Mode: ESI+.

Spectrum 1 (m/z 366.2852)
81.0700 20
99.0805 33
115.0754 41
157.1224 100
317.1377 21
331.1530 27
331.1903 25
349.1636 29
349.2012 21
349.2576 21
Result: Ion C18H40NO6+, likely [M+NH4]+ of C18H36O6; structure open. Retention 8.5 min.
Fragment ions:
  349.2576 C18H37O6+
  157.1224 C9H17O2+
  115.0754 C6H11O2+
  99.0805 C6H11O+
  81.0700 C6H9+

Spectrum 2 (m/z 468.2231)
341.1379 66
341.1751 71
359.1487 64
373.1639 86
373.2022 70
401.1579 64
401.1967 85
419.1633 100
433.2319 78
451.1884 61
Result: Ion C23H34NO9+, likely [M+NH4]+ of C23H30O9; structure open. Retention 8.8 min.
Fragment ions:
  373.2022 C22H29O5+
  373.1639 C21H25O6+
  359.1487 C20H23O6+
  341.1751 C21H25O4+
  341.1379 C20H21O5+

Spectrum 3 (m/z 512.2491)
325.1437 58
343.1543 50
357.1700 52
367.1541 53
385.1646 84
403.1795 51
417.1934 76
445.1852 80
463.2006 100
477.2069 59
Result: Ion C25H38NO10+, likely [M+NH4]+ of C25H34O10; structure open. Retention 8.6 min.
Fragment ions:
  445.1852 C24H29O8+
  385.1646 C22H25O6+
  367.1541 C22H23O5+

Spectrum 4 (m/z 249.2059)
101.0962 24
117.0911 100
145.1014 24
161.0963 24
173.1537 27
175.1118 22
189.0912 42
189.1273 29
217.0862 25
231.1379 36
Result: Best ion formula, uncertain: C13H29O4+. This scan alone may not settle the call. Some main peaks are unassigned, so the spectrum may be mixed. Retention 8.1 min.

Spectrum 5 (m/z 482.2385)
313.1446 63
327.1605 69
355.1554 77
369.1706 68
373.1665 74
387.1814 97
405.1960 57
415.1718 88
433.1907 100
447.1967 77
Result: The ion is C24H36NO9+. Retention 8.6 min.
Fragment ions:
  387.1814 C22H27O6+
  369.1706 C22H25O5+
  355.1554 C21H23O5+

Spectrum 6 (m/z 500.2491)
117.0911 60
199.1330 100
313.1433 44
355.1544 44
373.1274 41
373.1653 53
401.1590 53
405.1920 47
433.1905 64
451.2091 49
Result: Best ion formula, uncertain: C24H38NO10+. This scan alone may not settle the call. Retention 8.2 min.

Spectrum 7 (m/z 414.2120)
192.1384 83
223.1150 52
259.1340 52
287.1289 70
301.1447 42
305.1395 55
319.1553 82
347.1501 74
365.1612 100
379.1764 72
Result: The ion is C20H32NO8+. Retention 8.0 min.
Fragment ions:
  379.1764 C20H27O7+
  347.1501 C19H23O6+
  305.1395 C17H21O5+
  301.1447 C18H21O4+
  287.1289 C17H19O4+
  192.1384 C12H18NO+

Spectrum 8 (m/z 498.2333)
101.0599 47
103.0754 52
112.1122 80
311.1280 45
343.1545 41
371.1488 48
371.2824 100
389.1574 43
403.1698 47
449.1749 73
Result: Best ion formula, uncertain: C24H36NO10+. Retention 8.9 min.
Fragment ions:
  371.1488 C21H23O6+
  103.0754 C5H11O2+
  101.0599 C5H9O2+

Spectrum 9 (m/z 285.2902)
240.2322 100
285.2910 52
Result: [M+H]+ of C17H36N2O; probably N-[3-(Dimethylamino)propyl]dodecanamide, CCCCCCCCCCCC(=O)NCCCN(C)C or a near isomer. Class: Fatty Acyls. Retention 8.5 min.
Chance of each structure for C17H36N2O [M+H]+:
  N-[3-(Dimethylamino)propyl]dodecanamide, CCCCCCCCCCCC(=O)NCCCN(C)C 0.89
  something else 0.11
Fragment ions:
  285.2910 C17H37N2O+ (precursor)
  240.2322 C15H30NO+

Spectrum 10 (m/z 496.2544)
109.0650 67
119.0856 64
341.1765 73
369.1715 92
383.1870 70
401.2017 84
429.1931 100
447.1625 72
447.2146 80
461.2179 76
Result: Ion C25H38NO9+, likely [M+NH4]+ of C25H34O9; structure open. Retention 8.7 min.
Fragment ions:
  461.2179 C25H33O8+
  119.0856 C9H11+
  109.0650 C7H9O+

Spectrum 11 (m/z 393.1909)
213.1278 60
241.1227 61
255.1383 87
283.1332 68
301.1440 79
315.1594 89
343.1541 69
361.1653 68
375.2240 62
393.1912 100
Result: Ion C21H29O7+, likely [M+H]+ of C21H28O7; structure open. Retention 8.9 min.
Fragment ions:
  393.1912 C21H29O7+ (precursor)
  361.1653 C20H25O6+
  343.1541 C20H23O5+
  315.1594 C19H23O4+
  301.1440 C18H21O4+
  283.1332 C18H19O3+
  255.1383 C17H19O2+
  241.1227 C16H17O2+
  213.1278 C15H17O+

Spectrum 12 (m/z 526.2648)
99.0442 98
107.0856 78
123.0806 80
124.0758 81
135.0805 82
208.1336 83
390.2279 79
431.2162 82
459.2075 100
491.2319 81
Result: Best ion formula, uncertain: C26H40NO10+. Retention 8.5 min.
Fragment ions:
  431.2162 C20H33NO9+•
  390.2279 C22H32NO5+
  208.1336 C12H18NO2+
  135.0805 C9H11O+
  123.0806 C8H11O+
  107.0856 C8H11+
  99.0442 C5H7O2+

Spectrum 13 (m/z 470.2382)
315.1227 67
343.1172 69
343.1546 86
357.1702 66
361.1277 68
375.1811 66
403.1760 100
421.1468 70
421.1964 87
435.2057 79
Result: The ion is C23H36NO9+. Retention 8.0 min.

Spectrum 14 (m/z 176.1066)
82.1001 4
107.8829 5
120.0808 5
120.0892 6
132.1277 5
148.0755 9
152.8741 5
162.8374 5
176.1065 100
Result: Best ion formula, uncertain: C11H14NO+. This scan alone may not settle the call. Retention 7.9 min.

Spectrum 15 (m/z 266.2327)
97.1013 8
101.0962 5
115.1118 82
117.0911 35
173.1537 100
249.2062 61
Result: Likely Tri(propylene glycol) butyl ether, CCCCOCC(C)OCC(C)OCC(C)O (C13H28O4, [M+NH4]+). Retention 8.3 min.
Chance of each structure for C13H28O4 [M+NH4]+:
  Tri(propylene glycol) butyl ether, CCCCOCC(C)OCC(C)OCC(C)O 0.71
  3-[3-(3-butoxypropoxy)propoxy]propan-1-ol, CCCCOCCCOCCCOCCCO 0.08
  something else 0.21
Fragment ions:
  249.2062 C13H29O4+
  173.1537 C10H21O2+
  117.0911 C6H13O2+
  115.1118 C7H15O+
  101.0962 C6H13O+
  97.1013 C7H13+

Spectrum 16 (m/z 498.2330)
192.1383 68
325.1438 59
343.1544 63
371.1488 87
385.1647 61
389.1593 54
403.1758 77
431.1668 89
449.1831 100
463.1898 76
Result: Best ion formula, uncertain: C24H36NO10+. Retention 8.1 min.
Fragment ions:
  403.1758 C22H27O7+
  389.1593 C21H25O7+
  385.1647 C22H25O6+
  371.1488 C21H23O6+
  192.1383 C12H18NO+

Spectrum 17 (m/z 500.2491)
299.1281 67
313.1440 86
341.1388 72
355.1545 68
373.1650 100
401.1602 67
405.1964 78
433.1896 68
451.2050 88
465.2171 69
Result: The ion is C24H38NO10+. This scan alone may not settle the call. Retention 8.6 min.

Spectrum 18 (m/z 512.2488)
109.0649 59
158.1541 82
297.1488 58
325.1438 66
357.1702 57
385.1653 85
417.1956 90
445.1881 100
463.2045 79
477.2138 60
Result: The ion is C25H38NO10+. Retention 8.2 min.
Fragment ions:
  477.2138 C25H33O9+
  385.1653 C22H25O6+
  158.1541 C9H20NO+
  109.0649 C7H9O+

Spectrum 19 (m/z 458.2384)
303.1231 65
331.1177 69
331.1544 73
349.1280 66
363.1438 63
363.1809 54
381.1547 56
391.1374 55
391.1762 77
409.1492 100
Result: The ion is C22H36NO9+. Some main peaks are unassigned, so the spectrum may be mixed. Retention 8.0 min.

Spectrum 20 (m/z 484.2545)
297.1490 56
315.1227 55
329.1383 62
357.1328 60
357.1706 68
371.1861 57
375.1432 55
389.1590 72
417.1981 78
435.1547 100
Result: Best ion formula, uncertain: C24H38NO9+. Retention 8.7 min.

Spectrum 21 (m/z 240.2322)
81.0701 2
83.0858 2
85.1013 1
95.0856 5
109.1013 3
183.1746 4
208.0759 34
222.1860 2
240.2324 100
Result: The ion is C15H30NO+. Retention 8.8 min.

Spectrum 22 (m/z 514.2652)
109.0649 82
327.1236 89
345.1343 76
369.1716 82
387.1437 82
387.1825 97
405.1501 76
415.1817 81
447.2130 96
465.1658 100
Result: The ion is C25H40NO10+. This scan alone may not settle the call. Retention 8.5 min.

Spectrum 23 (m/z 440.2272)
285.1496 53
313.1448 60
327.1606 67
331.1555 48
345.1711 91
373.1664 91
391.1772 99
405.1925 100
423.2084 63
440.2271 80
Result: Ion C22H34NO8+, likely [M+NH4]+ of C22H30O8; structure open. Retention 8.0 min.

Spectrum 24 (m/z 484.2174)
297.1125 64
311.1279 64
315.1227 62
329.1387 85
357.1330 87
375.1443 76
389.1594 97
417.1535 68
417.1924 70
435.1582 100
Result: The ion is C23H34NO10+. This scan alone may not settle the call. Retention 8.1 min.
Fragment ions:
  417.1535 C22H25O8+
  389.1594 C21H25O7+
  375.1443 C20H23O7+
  357.1330 C20H21O6+

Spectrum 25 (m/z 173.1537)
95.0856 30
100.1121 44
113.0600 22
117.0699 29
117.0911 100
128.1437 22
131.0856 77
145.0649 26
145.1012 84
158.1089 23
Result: Neutral losses: C4H8 to 117.0911. By mass alone: 128.1437 C8H18N+, 117.0911 C6H13O2+, 100.1121 C6H14N+. Retention 8.2 min.

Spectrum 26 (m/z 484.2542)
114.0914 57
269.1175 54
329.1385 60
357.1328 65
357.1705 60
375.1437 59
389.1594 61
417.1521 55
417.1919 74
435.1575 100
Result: Best ion formula, uncertain: C24H38NO9+. Some main peaks are unassigned, so the spectrum may be mixed. Retention 8.3 min.

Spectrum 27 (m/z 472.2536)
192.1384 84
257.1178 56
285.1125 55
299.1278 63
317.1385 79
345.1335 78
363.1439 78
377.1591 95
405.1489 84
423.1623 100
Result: The ion is C23H38NO9+. This ion alone may not settle the call. Some main peaks are unassigned, so the spectrum may be mixed. Retention 7.9 min.

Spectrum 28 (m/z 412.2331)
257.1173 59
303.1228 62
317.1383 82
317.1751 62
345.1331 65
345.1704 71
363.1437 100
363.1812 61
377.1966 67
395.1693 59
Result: Ion C21H34NO7+, likely [M+NH4]+ of C21H30O7; structure open. Retention 8.2 min.
Fragment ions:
  377.1966 C21H29O6+
  363.1812 C20H27O6+
  345.1704 C20H25O5+
  317.1751 C19H25O4+
  317.1383 C18H21O5+

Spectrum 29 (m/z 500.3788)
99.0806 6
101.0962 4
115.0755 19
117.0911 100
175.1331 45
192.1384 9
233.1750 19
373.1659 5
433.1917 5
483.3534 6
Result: [M+NH4]+ of C24H50O9; probably PPG (8), CC(O)COC(C)COC(C)COC(C)COC(C)COC(C)COC(C)COC(C)CO or a near isomer. Retention 8.0 min.
Chance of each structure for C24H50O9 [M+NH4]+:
  PPG (8), CC(O)COC(C)COC(C)COC(C)COC(C)COC(C)COC(C)COC(C)CO 0.21
  something else 0.79
Fragment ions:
  483.3534 C24H51O9+
  233.1750 C12H25O4+
  192.1384 C12H18NO+
  175.1331 C9H19O3+
  117.0911 C6H13O2+
  115.0755 C6H11O2+
  101.0962 C6H13O+
  99.0806 C6H11O+

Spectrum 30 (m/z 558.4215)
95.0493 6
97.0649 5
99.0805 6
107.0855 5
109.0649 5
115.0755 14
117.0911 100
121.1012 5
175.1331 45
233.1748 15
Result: Tentatively PPG (9), CC(O)COC(C)COC(C)COC(C)COC(C)COC(C)COC(C)COC(C)COC(C)CO (C27H56O10, [M+NH4]+). Class: Organooxygen compounds. Retention 8.6 min.
Chance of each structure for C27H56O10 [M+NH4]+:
  PPG (9), CC(O)COC(C)COC(C)COC(C)COC(C)COC(C)COC(C)COC(C)COC(C)CO 0.62
  something else 0.38
Fragment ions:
  233.1748 C12H25O4+
  175.1331 C9H19O3+
  121.1012 C9H13+
  117.0911 C6H13O2+
  115.0755 C6H11O2+
  109.0649 C7H9O+
  107.0855 C8H11+
  99.0805 C6H11O+
  97.0649 C6H9O+
  95.0493 C6H7O+

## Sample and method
Source given for the study: environmental samples
MS platform: Q Exactive
Study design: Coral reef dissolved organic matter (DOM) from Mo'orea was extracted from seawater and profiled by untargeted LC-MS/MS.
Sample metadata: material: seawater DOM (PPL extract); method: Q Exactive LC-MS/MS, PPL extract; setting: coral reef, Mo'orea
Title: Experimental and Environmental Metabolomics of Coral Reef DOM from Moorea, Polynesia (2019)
